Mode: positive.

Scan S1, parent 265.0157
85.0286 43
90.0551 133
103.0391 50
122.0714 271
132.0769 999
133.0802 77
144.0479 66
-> Ranked ion formulas (unconfirmed): C6H10N4O4PS+ (80% of fragment height); C7H10ClN4O3S+ (80% of fragment height). tR 14 s.

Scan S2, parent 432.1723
61.0289 96 C2H5O2+
85.0286 388 C4H5O2+
90.0551 999
91.0391 216 C3H7O3+
97.0285 154 C5H5O2+
127.0391 235 C6H7O3+
145.0497 444 C6H9O4+
163.0602 421 C6H11O5+
365.1059 46
-> Ion formula probably C15H30NO13+. Estimated probability 0.58. tR 19 s.

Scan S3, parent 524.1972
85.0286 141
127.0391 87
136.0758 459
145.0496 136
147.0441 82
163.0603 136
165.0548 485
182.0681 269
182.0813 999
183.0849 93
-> Fragments with one fitting formula: 163.0603 C6H11O5+, 145.0496 C6H9O4+, 136.0758 C8H10NO+, 127.0391 C6H7O3+, 85.0286 C4H5O2+. Commonly read as 136.0758 (tyrosine immonium), though other structures fit. tR 22 s.

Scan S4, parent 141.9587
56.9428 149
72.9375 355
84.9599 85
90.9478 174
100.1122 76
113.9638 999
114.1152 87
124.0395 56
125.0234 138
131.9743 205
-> Likely inorganic or metal-containing ion. Estimated probability 0.80. tR 12 s.

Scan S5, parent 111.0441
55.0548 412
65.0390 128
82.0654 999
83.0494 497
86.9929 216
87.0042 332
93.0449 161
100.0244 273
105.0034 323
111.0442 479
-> C6H7O2+; most likely C6H6O2 as [M+H]+. No structure assigned. tR 35 s.

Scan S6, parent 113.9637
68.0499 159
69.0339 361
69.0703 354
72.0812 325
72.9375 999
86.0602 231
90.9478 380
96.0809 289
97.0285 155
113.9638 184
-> Reads as iron adduct ion (FeC2H4NO+). Estimated probability 0.97. tR 45 s.

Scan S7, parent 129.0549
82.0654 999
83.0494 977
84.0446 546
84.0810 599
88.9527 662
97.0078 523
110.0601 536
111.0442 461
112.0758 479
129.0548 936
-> Precursor loses H2O to 111.0442, CH2O2 to 83.0494. Fragments with one fitting formula: 111.0442 C6H7O2+, 84.0446 C4H6NO+, 83.0494 C5H7O+. Commonly read as 84.0446 (glutamate or glutamine fragment), though other structures fit. tR 7 s.

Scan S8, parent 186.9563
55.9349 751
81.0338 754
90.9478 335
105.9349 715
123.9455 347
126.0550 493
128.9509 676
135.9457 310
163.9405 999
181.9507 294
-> Likely inorganic or metal-containing ion. Estimated probability 0.80. tR 7 s.

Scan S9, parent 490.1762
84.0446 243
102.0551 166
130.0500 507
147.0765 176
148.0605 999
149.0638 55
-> Reads as magnesium adduct ion (MgC17H30N4O11+). Estimated probability 0.56. tR 16 s.

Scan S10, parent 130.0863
83.0494 326 C5H7O+ loss of CH5NO
84.0446 465 C4H6NO+ loss of C2H6O
84.0810 574 C5H10N+ loss of CH2O2
88.9528 562
89.9399 344
97.0077 374
107.9506 517
112.0758 329 C6H10NO+ loss of H2O
125.9612 279
130.0865 999 C6H12NO2+ precursor
-> C6H12NO2+; most likely C6H11NO2 as [M+H]+. No structure assigned. Estimated probability 0.82. tR 9 s.

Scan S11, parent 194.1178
58.0656 104 C3H8N+ loss of C8H8O2
81.0338 92 C5H5O+ loss of C6H11NO
89.0599 331
94.0652 98 C6H8N+ loss of C5H8O2
133.0861 114
135.0442 446 C8H7O2+ loss of C3H9N
148.0759 105 C9H10NO+ loss of C2H6O
176.0710 103
178.0866 115 C10H12NO2+ loss of CH4
194.1178 999 C11H16NO2+ precursor
-> C11H16NO2+; most likely C11H15NO2 as [M+H]+. No structure assigned. Estimated probability 0.82. tR 30 s.
Structure candidates for C11H15NO2 [M+H]+, most likely first: 1,3-Benzodioxolylbutanamine, CCC(N)Cc1ccc2c(c1)OCO2 (0.18); 3,4-Methylenedioxy-N-methylamphetamine (MDMA), CNC(C)Cc1ccc2c(c1)OCO2 (0.09); 4-(1,3-benzodioxol-5-yl)butan-2-amine, CC(N)CCc1ccc2c(c1)OCO2 (0.03); other (0.70)

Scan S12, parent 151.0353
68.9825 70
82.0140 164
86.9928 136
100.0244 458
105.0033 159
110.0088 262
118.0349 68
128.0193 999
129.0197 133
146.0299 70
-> Reads as magnesium adduct ion (MgC5H7N2O2+). Estimated probability 0.79. tR 13 s.

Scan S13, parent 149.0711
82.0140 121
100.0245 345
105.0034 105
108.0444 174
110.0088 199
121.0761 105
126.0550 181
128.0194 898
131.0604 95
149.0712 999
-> Ion formula C8H9N2O+; adduct and structure open. A better scan would help confirm this. Much of the strong signal is not assigned to this ion. tR 11 s.

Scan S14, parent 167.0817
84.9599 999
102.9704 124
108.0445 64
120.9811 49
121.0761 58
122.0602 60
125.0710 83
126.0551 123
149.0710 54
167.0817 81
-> C8H11N2O2+; most likely C8H10N2O2 as [M+H]+. No structure assigned. Much of the strong signal is not assigned to this ion. tR 42 s.

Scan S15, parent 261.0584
60.0813 52
85.0286 307 C4H5O2+ loss of C4H9NaO6
104.1071 159
105.1103 72
106.1111 24
145.0496 53 C6H9O4+ loss of C2H5NaO4
169.0110 25 C5H6NaO5+ loss of C3H8O3
229.0323 181 C7H10NaO7+ loss of CH4O
243.0481 37 C8H12NaO7+ loss of H2O
261.0584 999 C8H14NaO8+ precursor
-> C8H14NaO8+; most likely C8H14O8 as [M+Na]+. No structure assigned. A better scan would help confirm this. Estimated probability 0.92. tR 21 s.

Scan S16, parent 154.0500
67.0547 96 C5H7+ loss of C2HNO3
80.0497 201 C5H6N+ loss of C2H2O3
81.0338 137 C5H5O+ loss of C2H3NO2
107.0605 101
108.0445 999 C6H6NO+ loss of CH2O2
108.0809 135
109.0285 99 C6H5O2+ loss of CH3NO
125.0711 243
126.0551 814 C6H8NO2+ loss of CO
136.0759 207
-> C7H8NO3+; most likely C7H7NO3 as [M+H]+. No structure assigned. Estimated probability 0.81. tR 7 s.

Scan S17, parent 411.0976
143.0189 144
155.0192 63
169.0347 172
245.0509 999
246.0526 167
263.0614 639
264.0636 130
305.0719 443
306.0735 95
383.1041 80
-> Ranked ion formulas (unconfirmed): C16H19N4O7S+ (87% of fragment height). If right, neutral C16H18N4O7S, [M+H]+. Assuming C16H19N4O7S+: main product ions: 169.0347 C4H9O7+, 143.0189 C2H7O7+. tR 23 s.

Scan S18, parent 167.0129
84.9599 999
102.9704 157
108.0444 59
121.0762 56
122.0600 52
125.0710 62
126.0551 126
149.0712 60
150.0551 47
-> Reads as calcium adduct ion (CaC5H7N2O2+). Estimated probability 0.65. tR 40 s.

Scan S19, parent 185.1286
98.0602 68 C5H8NO+ loss of C4H9NO
100.0758 69 C5H10NO+ loss of C4H7NO
125.1075 242 C7H13N2+ loss of C2H4O2
126.0551 45 C6H8NO2+ loss of C3H9N
126.0915 999 C7H12NO+ loss of C2H5NO
127.0948 74
143.1181 146 C7H15N2O+ loss of C2H2O
149.0712 68
167.0817 50
185.1287 177 C9H17N2O2+ precursor
-> C9H17N2O2+; most likely C9H16N2O2 as [M+H]+. No structure assigned. Estimated probability 0.87. tR 32 s.
Structure candidates for C9H16N2O2 [M+H]+, most likely first: N-[3-(2-oxopyrrolidin-1-yl)propyl]acetamide, CC(=O)NCCCN1CCCC1=O (0.44); other (0.56)

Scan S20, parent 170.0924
96.0683 393
97.0761 127 C5H9N2+ loss of C2H3NO2
100.1121 533
109.0761 570 C6H9N2+ loss of CH3NO2
123.0554 310 C6H7N2O+ loss of CH5NO
125.0710 123 C6H9N2O+ loss of CH3NO
126.0550 126 C6H8NO2+ loss of CH4N2
126.1027 287 C6H12N3+ loss of CO2
151.0867 143
170.0925 999 C7H12N3O2+ precursor
-> Tentatively 3-methylhistidine, Cn1cncc1CC(N)C(=O)O (C7H11N3O2, [M+H]+). Estimated probability 0.53. tR 23 s.
Structure candidates for C7H11N3O2 [M+H]+, most likely first: 3-methylhistidine, Cn1cncc1CC(N)C(=O)O (0.53); 1-Methyl-L-histidine, Cn1cnc(CC(N)C(=O)O)c1 (0.08); other (0.39)

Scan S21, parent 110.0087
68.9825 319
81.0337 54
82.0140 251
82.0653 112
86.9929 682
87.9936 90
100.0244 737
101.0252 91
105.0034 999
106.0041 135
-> Reads as magnesium adduct ion (MgC3H4NO2+). Estimated probability 0.96. tR 13 s.

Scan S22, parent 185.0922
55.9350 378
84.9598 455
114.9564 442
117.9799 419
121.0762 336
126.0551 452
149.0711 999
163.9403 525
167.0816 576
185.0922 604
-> Ion formula C8H13N2O3+; adduct and structure open. tR 11 s.

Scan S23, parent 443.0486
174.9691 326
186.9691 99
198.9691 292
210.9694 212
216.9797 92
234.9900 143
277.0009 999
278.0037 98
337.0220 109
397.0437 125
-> Precursor loses CH2O2 to 397.0437. Ranked ion formulas (unconfirmed): C12H22NaO12P2+ (85% of fragment height). tR 33 s.

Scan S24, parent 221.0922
58.0656 60 C3H8N+ loss of C8H5NO3
130.0652 355 C9H8N+ loss of C2H5NO3
132.0445 118 C8H6NO+ loss of C3H7NO2
157.0762 444 C10H9N2+ loss of CH2O2 + H2O
158.0602 457 C10H8NO+ loss of CH5NO2
175.0867 999 C10H11N2O+ loss of CH2O2
176.0902 117
203.0815 499 C11H11N2O2+ loss of H2O
204.0853 74
221.0923 157 C11H13N2O3+ precursor
-> Tentatively Oxindolylalanine, NC(CC1C(=O)Nc2ccccc21)C(=O)O (C11H12N2O3, [M+H]+). Estimated probability 0.60. tR 23 s.
Structure candidates for C11H12N2O3 [M+H]+, most likely first: Oxindolylalanine, NC(CC1C(=O)Nc2ccccc21)C(=O)O (0.60); O=C(O)C1CC2c3ccccc3NOC2N1 (0.04); 2-(3-amino-2-oxo-3,4-dihydro-1H-quinolin-4-yl)acetic acid, NC1C(=O)Nc2ccccc2C1CC(=O)O (0.04); O=C(O)C1CC2(O)c3ccccc3NC2N1 (0.03); other (0.29)

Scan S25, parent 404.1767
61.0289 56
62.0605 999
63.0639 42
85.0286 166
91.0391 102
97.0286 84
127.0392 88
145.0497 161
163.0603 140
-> Ranked ion formulas (unconfirmed): C14H30NO12+ (73% of fragment height). Assuming C14H30NO12+: assigned ions: 163.0603 C6H11O5+, 145.0497 C6H9O4+, 127.0392 C6H7O3+, 97.0286 C5H5O2+, 91.0391 C3H7O3+, 85.0286 C4H5O2+, 61.0289 C2H5O2+. tR 19 s.

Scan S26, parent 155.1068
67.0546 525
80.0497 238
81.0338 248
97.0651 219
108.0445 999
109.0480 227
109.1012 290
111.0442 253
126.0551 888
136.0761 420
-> C9H15O2+; most likely C9H14O2 as [M+H]+. No structure assigned. Much of the strong signal is not assigned to this ion. tR 9 s.

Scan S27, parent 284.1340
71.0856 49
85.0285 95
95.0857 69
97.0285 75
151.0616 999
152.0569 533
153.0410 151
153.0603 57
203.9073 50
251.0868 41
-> Fragments with one fitting formula: 151.0616 C6H7N4O+. tR 22 s.

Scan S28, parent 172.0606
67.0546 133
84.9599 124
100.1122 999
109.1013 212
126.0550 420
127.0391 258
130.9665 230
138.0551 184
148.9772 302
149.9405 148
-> Ion formula C7H10NO4+; adduct and structure open. A better scan would help confirm this. Much of the strong signal is not assigned to this ion. tR 11 s.

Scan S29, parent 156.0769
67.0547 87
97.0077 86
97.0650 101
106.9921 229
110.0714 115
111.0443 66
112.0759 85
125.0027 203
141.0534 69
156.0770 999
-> C6H10N3O2+; most likely C6H9N3O2 as [M+H]+. No structure assigned. tR 32 s.

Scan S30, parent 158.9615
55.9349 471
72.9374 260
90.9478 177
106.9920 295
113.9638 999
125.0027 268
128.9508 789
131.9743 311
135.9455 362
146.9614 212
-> Likely inorganic or metal-containing ion. Estimated probability 0.80. tR 43 s.

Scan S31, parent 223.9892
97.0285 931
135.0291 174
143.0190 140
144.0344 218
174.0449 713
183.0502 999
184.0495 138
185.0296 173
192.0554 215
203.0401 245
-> Likely inorganic or metal-containing ion. A better scan would help confirm this. Estimated probability 0.78. tR 13 s.

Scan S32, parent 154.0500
58.0656 98
67.0546 115 C5H7+ loss of C2HNO3
80.0497 222 C5H6N+ loss of C2H2O3
81.0337 165 C5H5O+ loss of C2H3NO2
108.0445 999 C6H6NO+ loss of CH2O2
108.0809 135
109.0478 107
125.0711 244
126.0551 842 C6H8NO2+ loss of CO
136.0758 210
-> C7H8NO3+; most likely C7H7NO3 as [M+H]+. No structure assigned. Estimated probability 0.81. tR 48 s.

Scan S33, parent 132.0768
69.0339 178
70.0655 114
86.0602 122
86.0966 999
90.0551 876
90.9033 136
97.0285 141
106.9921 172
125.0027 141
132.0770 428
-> C4H10N3O2+; most likely C4H9N3O2 as [M+H]+. No structure assigned. tR 32 s.

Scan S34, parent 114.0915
68.0499 61 C4H6N+ loss of C2H6O
69.0339 116 C4H5O+ loss of C2H7N
69.0703 97 C5H9+ loss of CH3NO
70.0655 78 C4H8N+ loss of C2H4O
72.0811 87 C4H10N+ loss of C2H2O
72.9375 304
86.0602 56 C4H8NO+ loss of C2H4
90.9478 92
96.0809 103 C6H10N+ loss of H2O
114.0915 999 C6H12NO+ precursor
-> C6H12NO+; most likely C6H11NO as [M+H]+. No structure assigned. Estimated probability 0.80. tR 48 s.
Structure candidates for C6H11NO [M+H]+, most likely first: Caprolactam, OC1=NCCCCC1 (0.13); 3-iminohexan-2-one, CCCC(=N)C(C)=O (0.05); other (0.82)

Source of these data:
Species: Homo sapiens
MS platform: Q Exactive
Material: human milk
